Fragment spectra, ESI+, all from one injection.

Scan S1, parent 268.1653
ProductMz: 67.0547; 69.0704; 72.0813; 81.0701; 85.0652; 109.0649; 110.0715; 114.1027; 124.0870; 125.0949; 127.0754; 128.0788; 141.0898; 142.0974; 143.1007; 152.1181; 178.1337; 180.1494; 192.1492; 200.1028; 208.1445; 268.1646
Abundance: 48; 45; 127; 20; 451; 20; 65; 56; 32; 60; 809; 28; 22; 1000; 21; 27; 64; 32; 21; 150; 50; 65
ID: Low-mass fragments fit 142.0974 C6H12N3O+, 127.0754 C7H11O2+, 114.1027 C5H12N3+, 110.0715 C5H8N3+, 85.0652 C5H9O+, 72.0813 C4H10N+. Retention time: 2.2 min.

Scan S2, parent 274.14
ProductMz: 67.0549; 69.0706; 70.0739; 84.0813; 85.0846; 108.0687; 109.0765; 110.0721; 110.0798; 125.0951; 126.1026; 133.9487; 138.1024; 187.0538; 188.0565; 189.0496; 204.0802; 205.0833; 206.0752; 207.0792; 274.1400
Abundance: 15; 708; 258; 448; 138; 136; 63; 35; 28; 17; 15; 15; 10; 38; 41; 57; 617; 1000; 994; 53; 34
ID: Low-mass fragments fit 109.0765 C6H9N2+, 84.0813 C5H10N+, 69.0706 C5H9+. Commonly read as 84.0813 (lysine or pipecolate immonium), though other structures fit. Retention time: 2.3 min.

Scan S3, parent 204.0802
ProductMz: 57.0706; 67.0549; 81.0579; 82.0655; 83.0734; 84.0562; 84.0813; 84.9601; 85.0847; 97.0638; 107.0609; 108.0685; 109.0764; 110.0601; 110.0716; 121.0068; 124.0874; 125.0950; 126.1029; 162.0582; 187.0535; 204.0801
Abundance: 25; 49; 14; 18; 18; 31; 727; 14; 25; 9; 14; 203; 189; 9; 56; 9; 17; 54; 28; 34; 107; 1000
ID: Low-mass fragments fit 110.0716 C5H8N3+, 109.0764 C6H9N2+, 84.0813 C5H10N+, 67.0549 C5H7+. Commonly read as 84.0813 (lysine or pipecolate immonium), though other structures fit. Retention time: 2.3 min.

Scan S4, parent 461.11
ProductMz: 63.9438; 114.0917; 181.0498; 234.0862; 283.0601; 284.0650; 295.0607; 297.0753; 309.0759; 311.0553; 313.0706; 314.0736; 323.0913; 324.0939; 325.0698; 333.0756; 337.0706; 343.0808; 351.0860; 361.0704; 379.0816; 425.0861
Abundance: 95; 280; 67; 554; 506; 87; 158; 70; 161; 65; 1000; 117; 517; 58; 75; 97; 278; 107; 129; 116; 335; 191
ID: Low-mass fragments fit 114.0917 C6H12NO+. Retention time: 2.3 min.

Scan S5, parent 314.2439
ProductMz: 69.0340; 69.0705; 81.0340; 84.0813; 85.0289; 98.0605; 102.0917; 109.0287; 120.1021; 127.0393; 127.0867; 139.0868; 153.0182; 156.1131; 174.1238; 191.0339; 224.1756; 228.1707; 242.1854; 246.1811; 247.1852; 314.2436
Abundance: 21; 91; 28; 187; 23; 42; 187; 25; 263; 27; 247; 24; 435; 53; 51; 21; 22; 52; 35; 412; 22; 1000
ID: Low-mass fragments fit 174.1238 C7H16N3O2+, 156.1131 C7H14N3O+, 139.0868 C7H11N2O+, 127.0867 C6H11N2O+, 127.0393 C6H7O3+, 120.1021 C5H14NO2+, 109.0287 C6H5O2+, 102.0917 C5H12NO+, 98.0605 C5H8NO+, 85.0289 C4H5O2+, 84.0813 C5H10N+, 81.0340 C5H5O+, 69.0705 C5H9+. Commonly read as 84.0813 (lysine or pipecolate immonium), though other structures fit. Retention time: 2.4 min.

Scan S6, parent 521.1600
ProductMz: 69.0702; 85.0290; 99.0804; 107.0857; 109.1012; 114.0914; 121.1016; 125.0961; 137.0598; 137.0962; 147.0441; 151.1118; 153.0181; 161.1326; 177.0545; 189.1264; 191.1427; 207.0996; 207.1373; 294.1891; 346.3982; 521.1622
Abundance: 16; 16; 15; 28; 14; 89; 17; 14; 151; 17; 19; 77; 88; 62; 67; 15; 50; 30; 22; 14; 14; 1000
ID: Low-mass fragments fit 161.1326 C12H17+, 151.1118 C10H15O+, 137.0962 C9H13O+, 125.0961 C8H13O+, 121.1016 C9H13+, 114.0914 C6H12NO+, 109.1012 C8H13+, 107.0857 C8H11+, 99.0804 C6H11O+, 85.0290 C4H5O2+, 69.0702 C5H9+. Retention time: 2.5 min.

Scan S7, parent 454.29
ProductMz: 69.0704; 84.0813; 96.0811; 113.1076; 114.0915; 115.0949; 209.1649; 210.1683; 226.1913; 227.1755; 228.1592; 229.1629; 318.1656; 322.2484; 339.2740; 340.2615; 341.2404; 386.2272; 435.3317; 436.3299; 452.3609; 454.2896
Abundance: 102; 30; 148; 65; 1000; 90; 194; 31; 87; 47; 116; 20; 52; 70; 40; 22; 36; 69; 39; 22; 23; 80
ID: Low-mass fragments fit 114.0915 C6H12NO+, 113.1076 C6H13N2+, 96.0811 C6H10N+, 69.0704 C5H9+. Retention time: 2.5 min.

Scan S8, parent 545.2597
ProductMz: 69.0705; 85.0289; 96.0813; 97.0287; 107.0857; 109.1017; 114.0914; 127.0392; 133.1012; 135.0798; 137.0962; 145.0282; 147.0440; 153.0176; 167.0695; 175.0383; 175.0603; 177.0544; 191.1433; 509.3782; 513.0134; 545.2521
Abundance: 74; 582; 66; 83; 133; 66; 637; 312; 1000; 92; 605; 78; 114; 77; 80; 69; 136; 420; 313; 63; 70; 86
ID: Low-mass fragments fit 137.0962 C9H13O+, 133.1012 C10H13+, 127.0392 C6H7O3+, 114.0914 C6H12NO+, 109.1017 C8H13+, 107.0857 C8H11+, 97.0287 C5H5O2+, 96.0813 C6H10N+, 85.0289 C4H5O2+, 69.0705 C5H9+. Retention time: 2.5 min.

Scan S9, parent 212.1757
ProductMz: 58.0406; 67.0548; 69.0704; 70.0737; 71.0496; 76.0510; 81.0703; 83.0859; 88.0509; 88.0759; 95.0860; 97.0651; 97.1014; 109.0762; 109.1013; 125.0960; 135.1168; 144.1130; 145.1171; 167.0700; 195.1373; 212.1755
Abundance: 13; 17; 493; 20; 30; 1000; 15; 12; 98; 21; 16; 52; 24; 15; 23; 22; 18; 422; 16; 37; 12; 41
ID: Low-mass fragments fit 144.1130 C6H14N3O+, 97.0651 C6H9O+, 69.0704 C5H9+. Retention time: 2.5 min.

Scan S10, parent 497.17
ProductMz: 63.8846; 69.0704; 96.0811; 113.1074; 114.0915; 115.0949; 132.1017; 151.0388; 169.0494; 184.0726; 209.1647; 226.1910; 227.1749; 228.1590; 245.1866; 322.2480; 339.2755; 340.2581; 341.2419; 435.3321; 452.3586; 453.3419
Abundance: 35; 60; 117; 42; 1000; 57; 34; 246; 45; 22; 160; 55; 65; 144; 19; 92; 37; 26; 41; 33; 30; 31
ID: Low-mass fragments fit 114.0915 C6H12NO+, 96.0811 C6H10N+, 69.0704 C5H9+. Retention time: 2.6 min.

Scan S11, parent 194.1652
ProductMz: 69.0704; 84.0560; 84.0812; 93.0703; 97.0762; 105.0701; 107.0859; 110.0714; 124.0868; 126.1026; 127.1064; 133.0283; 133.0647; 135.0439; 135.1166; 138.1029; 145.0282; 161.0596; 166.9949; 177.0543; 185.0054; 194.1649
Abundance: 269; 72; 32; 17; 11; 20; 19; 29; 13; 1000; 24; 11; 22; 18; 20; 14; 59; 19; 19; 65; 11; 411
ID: Low-mass fragments fit 126.1026 C6H12N3+, 84.0560 C3H6N3+, 69.0704 C5H9+. Retention time: 2.6 min.

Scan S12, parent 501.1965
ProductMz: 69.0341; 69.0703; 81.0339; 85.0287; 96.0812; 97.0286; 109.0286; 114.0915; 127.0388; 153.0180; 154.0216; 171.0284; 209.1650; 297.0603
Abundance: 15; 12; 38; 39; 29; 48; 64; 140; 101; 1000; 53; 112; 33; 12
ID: Low-mass fragments fit 127.0388 C6H7O3+, 114.0915 C6H12NO+, 109.0286 C6H5O2+. Retention time: 2.6 min.

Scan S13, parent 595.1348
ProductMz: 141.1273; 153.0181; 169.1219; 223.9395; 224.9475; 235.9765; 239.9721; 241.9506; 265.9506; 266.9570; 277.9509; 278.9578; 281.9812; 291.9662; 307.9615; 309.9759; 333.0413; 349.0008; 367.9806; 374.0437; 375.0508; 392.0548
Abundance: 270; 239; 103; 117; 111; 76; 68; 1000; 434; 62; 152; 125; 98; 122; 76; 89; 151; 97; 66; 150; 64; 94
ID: Low-mass fragments fit 141.1273 C9H17O+. Retention time: 2.6 min.

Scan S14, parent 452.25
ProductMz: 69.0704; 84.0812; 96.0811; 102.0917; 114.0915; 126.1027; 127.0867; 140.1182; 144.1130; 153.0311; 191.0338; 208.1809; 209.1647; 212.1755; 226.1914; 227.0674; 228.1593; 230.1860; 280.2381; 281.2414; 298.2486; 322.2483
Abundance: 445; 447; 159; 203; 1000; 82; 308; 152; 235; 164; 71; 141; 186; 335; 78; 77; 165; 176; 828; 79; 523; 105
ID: Low-mass fragments fit 144.1130 C6H14N3O+, 140.1182 C7H14N3+, 127.0867 C6H11N2O+, 126.1027 C6H12N3+, 114.0915 C6H12NO+, 102.0917 C5H12NO+, 96.0811 C6H10N+, 84.0812 C5H10N+, 69.0704 C5H9+. Commonly read as 84.0812 (lysine or pipecolate immonium), though other structures fit. Retention time: 2.6 min.

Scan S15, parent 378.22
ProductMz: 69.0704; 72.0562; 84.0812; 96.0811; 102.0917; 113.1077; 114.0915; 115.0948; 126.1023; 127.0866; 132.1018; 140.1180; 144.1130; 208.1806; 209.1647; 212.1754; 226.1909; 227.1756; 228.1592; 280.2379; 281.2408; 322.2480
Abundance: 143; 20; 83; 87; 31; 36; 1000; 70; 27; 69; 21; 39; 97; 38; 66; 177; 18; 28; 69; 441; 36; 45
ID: Low-mass fragments fit 144.1130 C6H14N3O+, 127.0866 C6H11N2O+, 114.0915 C6H12NO+, 96.0811 C6H10N+, 84.0812 C5H10N+, 69.0704 C5H9+. Retention time: 2.6 min.

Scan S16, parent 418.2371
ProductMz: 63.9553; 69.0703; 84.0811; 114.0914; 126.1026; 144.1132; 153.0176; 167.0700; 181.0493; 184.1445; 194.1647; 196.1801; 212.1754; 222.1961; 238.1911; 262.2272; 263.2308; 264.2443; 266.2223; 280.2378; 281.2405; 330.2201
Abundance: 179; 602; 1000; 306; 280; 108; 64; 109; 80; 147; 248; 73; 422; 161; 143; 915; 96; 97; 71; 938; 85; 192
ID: Low-mass fragments fit 144.1132 C6H14N3O+, 126.1026 C6H12N3+, 114.0914 C6H12NO+, 84.0811 C5H10N+, 69.0703 C5H9+. Commonly read as 84.0811 (lysine or pipecolate immonium), though other structures fit. Retention time: 2.6 min.

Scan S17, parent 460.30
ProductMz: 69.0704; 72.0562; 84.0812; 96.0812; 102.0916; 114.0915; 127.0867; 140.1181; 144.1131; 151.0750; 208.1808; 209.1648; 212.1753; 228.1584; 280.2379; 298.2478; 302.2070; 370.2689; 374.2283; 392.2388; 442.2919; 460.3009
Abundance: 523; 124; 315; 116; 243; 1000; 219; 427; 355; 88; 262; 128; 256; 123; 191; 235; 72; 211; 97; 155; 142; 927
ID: Low-mass fragments fit 144.1131 C6H14N3O+, 140.1181 C7H14N3+, 127.0867 C6H11N2O+, 114.0915 C6H12NO+, 102.0916 C5H12NO+, 96.0812 C6H10N+, 84.0812 C5H10N+, 69.0704 C5H9+. Commonly read as 84.0812 (lysine or pipecolate immonium), though other structures fit. Retention time: 2.6 min.

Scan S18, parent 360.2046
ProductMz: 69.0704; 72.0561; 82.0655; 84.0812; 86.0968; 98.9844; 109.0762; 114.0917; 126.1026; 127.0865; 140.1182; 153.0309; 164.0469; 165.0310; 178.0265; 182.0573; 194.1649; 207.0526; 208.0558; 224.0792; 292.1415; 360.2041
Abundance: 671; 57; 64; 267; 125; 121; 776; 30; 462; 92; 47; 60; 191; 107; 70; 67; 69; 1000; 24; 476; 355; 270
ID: Low-mass fragments fit 127.0865 C6H11N2O+, 126.1026 C6H12N3+, 109.0762 C6H9N2+, 86.0968 C5H12N+, 84.0812 C5H10N+, 82.0655 C5H8N+, 72.0561 C2H6N3+, 69.0704 C5H9+. Commonly read as 84.0812 (lysine or pipecolate immonium), though other structures fit. Retention time: 2.6 min.

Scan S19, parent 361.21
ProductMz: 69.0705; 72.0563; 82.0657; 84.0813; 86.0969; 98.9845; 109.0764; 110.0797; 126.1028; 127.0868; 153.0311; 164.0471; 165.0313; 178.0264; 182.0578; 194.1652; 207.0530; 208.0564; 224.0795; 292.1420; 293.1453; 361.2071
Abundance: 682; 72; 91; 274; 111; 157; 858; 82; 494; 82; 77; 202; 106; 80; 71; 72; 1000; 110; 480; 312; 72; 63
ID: Low-mass fragments fit 127.0868 C6H11N2O+, 126.1028 C6H12N3+, 109.0764 C6H9N2+, 86.0969 C5H12N+, 84.0813 C5H10N+, 82.0657 C5H8N+, 69.0705 C5H9+. Commonly read as 84.0813 (lysine or pipecolate immonium), though other structures fit. Retention time: 2.6 min.

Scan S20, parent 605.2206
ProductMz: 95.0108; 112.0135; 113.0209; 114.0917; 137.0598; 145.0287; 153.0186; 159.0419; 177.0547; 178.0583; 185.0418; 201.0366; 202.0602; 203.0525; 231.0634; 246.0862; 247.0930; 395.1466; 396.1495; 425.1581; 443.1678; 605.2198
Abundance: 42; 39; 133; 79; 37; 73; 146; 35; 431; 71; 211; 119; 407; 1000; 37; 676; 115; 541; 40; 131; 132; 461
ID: Low-mass fragments fit 114.0917 C6H12NO+. Retention time: 2.7 min.

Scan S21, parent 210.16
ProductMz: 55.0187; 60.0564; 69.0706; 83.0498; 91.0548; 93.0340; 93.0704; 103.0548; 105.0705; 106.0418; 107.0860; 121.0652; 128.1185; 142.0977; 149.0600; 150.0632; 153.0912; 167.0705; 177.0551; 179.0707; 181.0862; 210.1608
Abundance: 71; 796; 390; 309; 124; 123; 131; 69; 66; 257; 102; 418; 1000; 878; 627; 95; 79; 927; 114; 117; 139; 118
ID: Low-mass fragments fit 142.0977 C6H12N3O+, 128.1185 C6H14N3+, 121.0652 C8H9O+, 107.0860 C8H11+, 105.0705 C8H9+, 93.0704 C7H9+, 93.0340 C6H5O+, 91.0548 C7H7+, 83.0498 C5H7O+, 69.0706 C5H9+. Retention time: 2.7 min.

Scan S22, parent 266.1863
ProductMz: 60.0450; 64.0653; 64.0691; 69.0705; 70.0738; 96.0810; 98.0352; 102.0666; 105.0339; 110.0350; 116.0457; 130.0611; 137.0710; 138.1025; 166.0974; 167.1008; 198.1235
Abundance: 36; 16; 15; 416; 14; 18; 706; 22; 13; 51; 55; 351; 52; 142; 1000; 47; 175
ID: Low-mass fragments fit 166.0974 C8H12N3O+, 138.1025 C7H12N3+, 137.0710 C7H9N2O+, 110.0350 C4H4N3O+, 98.0352 C3H4N3O+, 69.0705 C5H9+. Retention time: 2.7 min.

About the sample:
Source: Euphorbiaceae
MS platform: Q-Exactive Plus
Preparation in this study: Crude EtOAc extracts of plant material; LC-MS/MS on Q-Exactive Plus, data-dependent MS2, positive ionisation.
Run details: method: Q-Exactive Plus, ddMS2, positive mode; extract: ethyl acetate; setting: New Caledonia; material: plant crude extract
Project: New Caledonian Euphorbiaceae part2
MassIVE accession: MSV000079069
